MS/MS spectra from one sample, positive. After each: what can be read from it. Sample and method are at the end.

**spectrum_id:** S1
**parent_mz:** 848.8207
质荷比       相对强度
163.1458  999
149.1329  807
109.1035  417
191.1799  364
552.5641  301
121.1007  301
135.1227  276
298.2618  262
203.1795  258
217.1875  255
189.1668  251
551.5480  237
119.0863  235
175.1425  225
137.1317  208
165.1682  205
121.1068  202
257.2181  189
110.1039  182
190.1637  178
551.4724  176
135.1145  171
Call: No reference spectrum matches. No confident formula. Fragments with one fitting formula: 149.1329 C11H17+, 119.0863 C9H11+. RT 615 s. CE 20.

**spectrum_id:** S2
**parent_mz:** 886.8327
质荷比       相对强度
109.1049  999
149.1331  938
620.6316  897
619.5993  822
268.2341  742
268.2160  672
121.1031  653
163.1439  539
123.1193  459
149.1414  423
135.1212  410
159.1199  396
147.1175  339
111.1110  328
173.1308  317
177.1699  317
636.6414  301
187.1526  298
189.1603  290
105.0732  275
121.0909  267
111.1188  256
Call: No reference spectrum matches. No confident formula. Fragments with one fitting formula: 149.1331 C11H17+, 147.1175 C11H15+. RT 615 s. CE 20.

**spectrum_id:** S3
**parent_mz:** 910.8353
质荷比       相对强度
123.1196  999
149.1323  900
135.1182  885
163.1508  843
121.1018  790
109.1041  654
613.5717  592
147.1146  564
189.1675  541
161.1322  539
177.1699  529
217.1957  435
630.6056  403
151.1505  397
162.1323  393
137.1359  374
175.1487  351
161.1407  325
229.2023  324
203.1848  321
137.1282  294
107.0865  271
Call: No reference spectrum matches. No confident formula. Fragments with one fitting formula: 161.1407 C6H17N4O+, 161.1322 C12H17+, 149.1323 C11H17+, 107.0865 C8H11+. RT 615 s. CE 20.

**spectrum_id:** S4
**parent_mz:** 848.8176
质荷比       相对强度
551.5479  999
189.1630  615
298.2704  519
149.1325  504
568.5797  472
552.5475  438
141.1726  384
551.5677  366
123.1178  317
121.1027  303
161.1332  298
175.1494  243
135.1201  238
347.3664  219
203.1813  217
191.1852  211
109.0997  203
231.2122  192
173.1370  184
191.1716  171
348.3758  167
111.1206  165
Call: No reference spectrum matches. No confident formula. Fragments with one fitting formula: 161.1332 C12H17+, 149.1325 C11H17+, 123.1178 C9H15+. RT 616 s. CE 20.

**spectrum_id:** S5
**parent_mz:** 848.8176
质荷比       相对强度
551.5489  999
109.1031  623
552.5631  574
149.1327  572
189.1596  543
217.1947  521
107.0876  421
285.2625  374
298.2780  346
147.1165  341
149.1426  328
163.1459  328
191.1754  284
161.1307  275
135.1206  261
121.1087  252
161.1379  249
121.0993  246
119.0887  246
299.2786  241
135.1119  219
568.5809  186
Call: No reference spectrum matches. No confident formula. Fragments with one fitting formula: 149.1327 C11H17+, 147.1165 C11H15+. RT 616 s. CE 20.

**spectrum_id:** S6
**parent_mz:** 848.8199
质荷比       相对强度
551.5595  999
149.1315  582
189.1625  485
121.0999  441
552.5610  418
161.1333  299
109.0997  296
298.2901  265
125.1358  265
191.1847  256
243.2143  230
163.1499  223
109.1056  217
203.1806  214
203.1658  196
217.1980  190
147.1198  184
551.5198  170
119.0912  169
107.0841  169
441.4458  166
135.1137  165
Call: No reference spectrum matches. No confident formula. Fragments with one fitting formula: 161.1333 C12H17+. RT 616 s. CE 20.

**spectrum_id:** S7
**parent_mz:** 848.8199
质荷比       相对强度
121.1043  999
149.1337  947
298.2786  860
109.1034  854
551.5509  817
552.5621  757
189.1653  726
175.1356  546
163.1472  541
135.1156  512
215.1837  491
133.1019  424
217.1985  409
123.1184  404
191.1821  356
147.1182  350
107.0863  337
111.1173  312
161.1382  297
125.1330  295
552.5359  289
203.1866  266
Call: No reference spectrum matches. No confident formula. Fragments with one fitting formula: 161.1382 C6H17N4O+, 133.1019 C10H13+, 125.1330 C9H17+, 111.1173 C8H15+, 107.0863 C8H11+. RT 616 s. CE 20.

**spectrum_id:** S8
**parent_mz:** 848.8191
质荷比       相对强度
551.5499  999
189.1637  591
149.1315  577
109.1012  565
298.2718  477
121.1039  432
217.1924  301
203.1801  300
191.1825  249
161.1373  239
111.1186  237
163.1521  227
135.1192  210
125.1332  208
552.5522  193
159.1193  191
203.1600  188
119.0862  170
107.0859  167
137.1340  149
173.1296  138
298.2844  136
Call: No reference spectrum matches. No confident formula. Fragments with one fitting formula: 125.1332 C9H17+, 119.0862 C9H11+, 109.1012 C8H13+, 107.0859 C8H11+. RT 617 s. CE 20.

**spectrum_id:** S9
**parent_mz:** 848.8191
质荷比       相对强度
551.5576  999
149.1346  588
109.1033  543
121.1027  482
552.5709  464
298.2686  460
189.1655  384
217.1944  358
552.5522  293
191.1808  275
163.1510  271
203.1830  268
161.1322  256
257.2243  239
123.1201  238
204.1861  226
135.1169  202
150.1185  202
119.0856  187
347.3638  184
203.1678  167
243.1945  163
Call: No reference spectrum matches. No confident formula. Fragments with one fitting formula: 161.1322 C12H17+, 119.0856 C9H11+. RT 617 s. CE 20.

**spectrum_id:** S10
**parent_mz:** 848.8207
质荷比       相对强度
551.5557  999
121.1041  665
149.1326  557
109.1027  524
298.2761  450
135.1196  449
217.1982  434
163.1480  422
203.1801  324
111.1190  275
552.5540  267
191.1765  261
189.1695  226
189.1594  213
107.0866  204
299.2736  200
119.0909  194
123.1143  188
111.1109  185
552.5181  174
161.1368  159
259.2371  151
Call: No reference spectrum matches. No confident formula. Fragments with one fitting formula: 163.1480 C12H19+, 149.1326 C11H17+, 107.0866 C8H11+. RT 617 s. CE 20.

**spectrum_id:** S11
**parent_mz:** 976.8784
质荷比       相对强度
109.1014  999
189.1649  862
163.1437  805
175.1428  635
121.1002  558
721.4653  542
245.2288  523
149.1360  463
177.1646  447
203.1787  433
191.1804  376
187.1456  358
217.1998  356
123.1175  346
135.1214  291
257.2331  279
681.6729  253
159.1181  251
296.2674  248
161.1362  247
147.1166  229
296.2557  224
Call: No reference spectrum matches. No confident formula. Fragments with one fitting formula: 147.1166 C11H15+, 123.1175 C9H15+, 109.1014 C8H13+. RT 617 s. CE 20.

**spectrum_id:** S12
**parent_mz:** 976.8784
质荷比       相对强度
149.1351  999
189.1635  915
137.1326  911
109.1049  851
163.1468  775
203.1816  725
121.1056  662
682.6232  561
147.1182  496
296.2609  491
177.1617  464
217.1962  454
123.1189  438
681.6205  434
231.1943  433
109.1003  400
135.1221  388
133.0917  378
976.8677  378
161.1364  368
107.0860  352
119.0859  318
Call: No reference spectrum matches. No confident formula. Fragments with one fitting formula: 137.1326 C10H17+, 119.0859 C9H11+, 107.0860 C8H11+. RT 618 s. CE 20.

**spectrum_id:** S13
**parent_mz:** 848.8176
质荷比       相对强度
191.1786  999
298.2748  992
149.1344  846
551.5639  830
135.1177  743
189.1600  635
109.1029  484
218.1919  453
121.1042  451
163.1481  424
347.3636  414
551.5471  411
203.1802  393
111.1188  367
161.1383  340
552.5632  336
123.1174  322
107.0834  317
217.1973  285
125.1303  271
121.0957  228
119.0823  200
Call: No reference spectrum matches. No confident formula. Fragments with one fitting formula: 163.1481 C12H19+, 161.1383 C6H17N4O+, 123.1174 C9H15+. RT 618 s. CE 20.

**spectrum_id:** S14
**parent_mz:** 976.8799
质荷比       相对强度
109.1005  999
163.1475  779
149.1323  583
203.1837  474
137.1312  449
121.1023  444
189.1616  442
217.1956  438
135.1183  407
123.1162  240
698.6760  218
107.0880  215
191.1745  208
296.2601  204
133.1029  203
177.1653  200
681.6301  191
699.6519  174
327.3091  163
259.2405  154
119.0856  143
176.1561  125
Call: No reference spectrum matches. No confident formula. Fragments with one fitting formula: 149.1323 C11H17+, 119.0856 C9H11+. RT 618 s. CE 20.

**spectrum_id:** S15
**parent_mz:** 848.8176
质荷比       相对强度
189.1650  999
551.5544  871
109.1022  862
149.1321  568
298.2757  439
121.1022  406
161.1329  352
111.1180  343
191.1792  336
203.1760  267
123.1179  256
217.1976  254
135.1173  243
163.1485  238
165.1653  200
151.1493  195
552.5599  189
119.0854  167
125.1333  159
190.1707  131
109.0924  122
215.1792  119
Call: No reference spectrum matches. No confident formula. Fragments with one fitting formula: 163.1485 C12H19+, 161.1329 C12H17+, 151.1493 C11H19+, 149.1321 C11H17+, 125.1333 C9H17+, 123.1179 C9H15+, 119.0854 C9H11+, 109.1022 C8H13+. RT 618 s. CE 20.

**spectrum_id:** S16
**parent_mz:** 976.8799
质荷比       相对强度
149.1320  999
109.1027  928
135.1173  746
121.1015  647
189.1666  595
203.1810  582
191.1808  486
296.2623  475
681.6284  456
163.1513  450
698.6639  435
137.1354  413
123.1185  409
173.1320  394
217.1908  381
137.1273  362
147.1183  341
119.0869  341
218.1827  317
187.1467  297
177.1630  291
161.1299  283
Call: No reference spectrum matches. No confident formula. Fragments with one fitting formula: 149.1320 C11H17+. RT 619 s. CE 20.

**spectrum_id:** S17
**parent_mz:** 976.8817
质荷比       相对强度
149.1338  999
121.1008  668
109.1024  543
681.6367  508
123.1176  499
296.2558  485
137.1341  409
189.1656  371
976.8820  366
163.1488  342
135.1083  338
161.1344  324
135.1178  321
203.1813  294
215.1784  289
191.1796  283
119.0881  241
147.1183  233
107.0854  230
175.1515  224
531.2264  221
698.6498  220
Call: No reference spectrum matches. No confident formula. Fragments with one fitting formula: 163.1488 C12H19+, 123.1176 C9H15+, 107.0854 C8H11+. RT 619 s. CE 20.

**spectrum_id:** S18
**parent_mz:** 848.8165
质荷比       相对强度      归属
298.2722  999       C18H36NO2+
551.5582  937       C40H71+
109.1011  834       C8H13+
161.1368  724
149.1337  678       C11H17+
121.1026  603
189.1607  525
217.1982  423
123.1176  377       C9H15+
257.2285  368
552.5517  363       C39H70N+
163.1475  323       C12H19+
173.1210  321
299.2726  310       C22H35+
111.1206  289
300.2710  247
308.2782  247
189.1721  245
137.1361  195
119.0858  178       C9H11+
109.1086  175
191.1841  173
Call: Best ion formula, uncertain: C58H106NO2+. Confidence 0.69. RT 619 s. CE 20.

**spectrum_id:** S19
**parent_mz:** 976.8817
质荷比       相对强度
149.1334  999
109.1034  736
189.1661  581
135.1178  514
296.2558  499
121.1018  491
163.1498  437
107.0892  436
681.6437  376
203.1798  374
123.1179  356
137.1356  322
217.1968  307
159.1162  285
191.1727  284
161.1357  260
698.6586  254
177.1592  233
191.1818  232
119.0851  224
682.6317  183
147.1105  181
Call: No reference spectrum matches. No confident formula. Fragments with one fitting formula: 149.1334 C11H17+, 123.1179 C9H15+, 119.0851 C9H11+. RT 619 s. CE 20.

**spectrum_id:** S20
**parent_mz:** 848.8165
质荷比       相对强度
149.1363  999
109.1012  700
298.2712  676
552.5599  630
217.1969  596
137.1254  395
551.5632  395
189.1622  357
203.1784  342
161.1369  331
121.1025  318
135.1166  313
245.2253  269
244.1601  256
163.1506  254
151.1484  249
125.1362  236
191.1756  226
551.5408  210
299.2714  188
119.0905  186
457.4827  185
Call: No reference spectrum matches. No confident formula. Fragments with one fitting formula: 151.1484 C11H19+, 109.1012 C8H13+. RT 619 s. CE 20.

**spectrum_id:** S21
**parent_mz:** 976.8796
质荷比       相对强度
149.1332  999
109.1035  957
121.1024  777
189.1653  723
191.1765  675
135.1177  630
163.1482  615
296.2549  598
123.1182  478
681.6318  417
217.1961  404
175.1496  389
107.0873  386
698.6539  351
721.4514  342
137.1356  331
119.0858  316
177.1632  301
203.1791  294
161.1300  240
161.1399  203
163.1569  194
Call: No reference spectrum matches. No confident formula. Fragments with one fitting formula: 163.1482 C12H19+, 161.1399 C6H17N4O+, 149.1332 C11H17+, 119.0858 C9H11+. RT 620 s. CE 20.

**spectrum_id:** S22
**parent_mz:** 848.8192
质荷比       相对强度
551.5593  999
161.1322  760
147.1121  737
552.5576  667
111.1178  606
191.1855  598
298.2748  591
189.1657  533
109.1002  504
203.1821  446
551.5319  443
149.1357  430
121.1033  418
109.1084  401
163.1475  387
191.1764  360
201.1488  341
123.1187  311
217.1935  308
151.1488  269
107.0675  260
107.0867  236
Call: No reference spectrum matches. No confident formula. Fragments with one fitting formula: 161.1322 C12H17+, 151.1488 C11H19+, 147.1121 C6H15N2O2+, 111.1178 C8H15+, 107.0867 C8H11+. RT 620 s. CE 20.

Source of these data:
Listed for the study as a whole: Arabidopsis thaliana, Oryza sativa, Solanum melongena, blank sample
Instrument: Waters XEVO-G2QTOF
Project: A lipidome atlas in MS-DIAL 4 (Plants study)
